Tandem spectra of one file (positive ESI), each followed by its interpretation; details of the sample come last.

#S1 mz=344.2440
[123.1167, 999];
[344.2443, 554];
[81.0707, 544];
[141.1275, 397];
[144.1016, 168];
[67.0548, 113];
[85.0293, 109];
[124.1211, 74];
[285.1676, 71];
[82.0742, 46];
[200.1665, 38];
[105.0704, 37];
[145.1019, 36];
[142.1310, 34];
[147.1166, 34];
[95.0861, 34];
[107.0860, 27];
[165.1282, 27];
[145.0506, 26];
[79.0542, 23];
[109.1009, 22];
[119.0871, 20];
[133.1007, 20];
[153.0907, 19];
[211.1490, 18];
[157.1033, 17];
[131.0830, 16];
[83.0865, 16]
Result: C18H34NO5+; most likely C18H33NO5 as [M+H]+. No structure assigned. (p = 0.84). Retention time: 4.2 min.

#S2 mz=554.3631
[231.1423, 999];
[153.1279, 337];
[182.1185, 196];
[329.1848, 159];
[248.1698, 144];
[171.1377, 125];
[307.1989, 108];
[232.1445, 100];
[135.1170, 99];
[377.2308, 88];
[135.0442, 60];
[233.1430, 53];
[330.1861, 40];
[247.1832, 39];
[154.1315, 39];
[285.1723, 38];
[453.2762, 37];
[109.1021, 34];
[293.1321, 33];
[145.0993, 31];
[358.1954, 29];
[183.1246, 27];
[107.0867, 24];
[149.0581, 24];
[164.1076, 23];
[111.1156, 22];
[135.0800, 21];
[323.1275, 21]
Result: Fragments with one fitting formula: 153.1279 C10H17O+, 135.1170 C10H15+. Retention time: 4.3 min.

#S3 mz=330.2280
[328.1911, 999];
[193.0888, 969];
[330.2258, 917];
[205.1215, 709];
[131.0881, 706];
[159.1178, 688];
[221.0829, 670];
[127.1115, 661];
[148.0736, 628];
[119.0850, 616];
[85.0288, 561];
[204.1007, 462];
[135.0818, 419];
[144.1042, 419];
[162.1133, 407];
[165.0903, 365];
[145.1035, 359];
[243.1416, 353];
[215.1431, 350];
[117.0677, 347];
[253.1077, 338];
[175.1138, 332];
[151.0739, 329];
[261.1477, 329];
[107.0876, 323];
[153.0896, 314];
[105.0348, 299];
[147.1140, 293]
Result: Ion formula probably C17H32NO5+. Retention time: 4.3 min.

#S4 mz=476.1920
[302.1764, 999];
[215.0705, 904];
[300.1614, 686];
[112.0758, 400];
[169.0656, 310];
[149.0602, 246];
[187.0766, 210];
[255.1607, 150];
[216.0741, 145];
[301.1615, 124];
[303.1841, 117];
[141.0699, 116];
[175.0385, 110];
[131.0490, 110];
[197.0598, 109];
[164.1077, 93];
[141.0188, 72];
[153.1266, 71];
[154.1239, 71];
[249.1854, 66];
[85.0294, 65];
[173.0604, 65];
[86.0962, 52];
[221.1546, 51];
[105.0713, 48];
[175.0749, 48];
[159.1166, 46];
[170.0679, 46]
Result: Assigned ions: 302.1764 C18H24NO3+, 215.0705 C13H11O3+, 187.0766 C12H11O2+, 169.0656 C12H9O+, 149.0602 C9H9O2+, 112.0758 C6H10NO+. Ion formula probably C24H30NO9+. (p = 0.59). Retention time: 4.2 min.

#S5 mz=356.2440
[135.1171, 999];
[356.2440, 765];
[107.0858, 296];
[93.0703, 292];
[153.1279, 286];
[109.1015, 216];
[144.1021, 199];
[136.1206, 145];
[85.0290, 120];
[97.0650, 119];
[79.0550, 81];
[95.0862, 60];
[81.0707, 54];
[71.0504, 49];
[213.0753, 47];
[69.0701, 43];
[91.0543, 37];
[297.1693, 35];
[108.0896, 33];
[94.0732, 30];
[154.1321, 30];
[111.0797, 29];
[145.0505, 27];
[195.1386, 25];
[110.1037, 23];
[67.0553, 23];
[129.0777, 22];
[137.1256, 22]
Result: Assigned ions: 135.1171 C10H15+, 107.0858 C8H11+. C19H34NO5+; most likely C19H33NO5 as [M+H]+. No structure assigned. (p = 0.71). Retention time: 4.3 min.

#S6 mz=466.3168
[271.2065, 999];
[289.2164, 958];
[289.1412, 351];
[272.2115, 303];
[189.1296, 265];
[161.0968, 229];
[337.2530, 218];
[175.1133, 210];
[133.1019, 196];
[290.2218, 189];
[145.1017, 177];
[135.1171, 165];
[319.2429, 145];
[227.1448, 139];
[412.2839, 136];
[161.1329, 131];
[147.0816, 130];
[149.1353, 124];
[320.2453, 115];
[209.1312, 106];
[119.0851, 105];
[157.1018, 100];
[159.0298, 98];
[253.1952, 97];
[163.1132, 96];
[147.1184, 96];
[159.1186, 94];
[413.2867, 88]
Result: Neutral losses: 3 H2O to 412.2839. Ion formula probably C26H44NO6+. (p = 0.76). Retention time: 4.4 min.

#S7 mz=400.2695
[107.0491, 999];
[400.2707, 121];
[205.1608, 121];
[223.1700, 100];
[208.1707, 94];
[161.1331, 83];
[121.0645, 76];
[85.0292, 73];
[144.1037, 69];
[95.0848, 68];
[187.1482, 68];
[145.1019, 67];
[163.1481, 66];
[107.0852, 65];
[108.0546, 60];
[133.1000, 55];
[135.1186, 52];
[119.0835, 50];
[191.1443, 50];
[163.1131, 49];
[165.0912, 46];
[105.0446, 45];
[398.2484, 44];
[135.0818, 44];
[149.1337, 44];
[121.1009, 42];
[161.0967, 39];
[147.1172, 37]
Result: Composition C21H38NO6+; not identified further. This scan alone may not settle the call. (p = 0.98). Retention time: 4.3 min.

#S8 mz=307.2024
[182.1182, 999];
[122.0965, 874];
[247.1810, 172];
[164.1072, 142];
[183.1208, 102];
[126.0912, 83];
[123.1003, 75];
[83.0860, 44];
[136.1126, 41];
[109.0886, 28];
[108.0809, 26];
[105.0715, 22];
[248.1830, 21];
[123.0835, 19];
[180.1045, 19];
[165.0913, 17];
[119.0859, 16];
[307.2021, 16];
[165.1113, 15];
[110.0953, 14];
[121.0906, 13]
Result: Neutral losses: C2H4O2 to 247.1810. Ion formula probably C17H27N2O3+. (p = 0.51). Retention time: 4.3 min.

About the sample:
Species: Homo sapiens
Acquired on: maXis
Treatment: storage in fridge for 24 hours
Material: urine
Project: Urine Storage Study 5.16.22
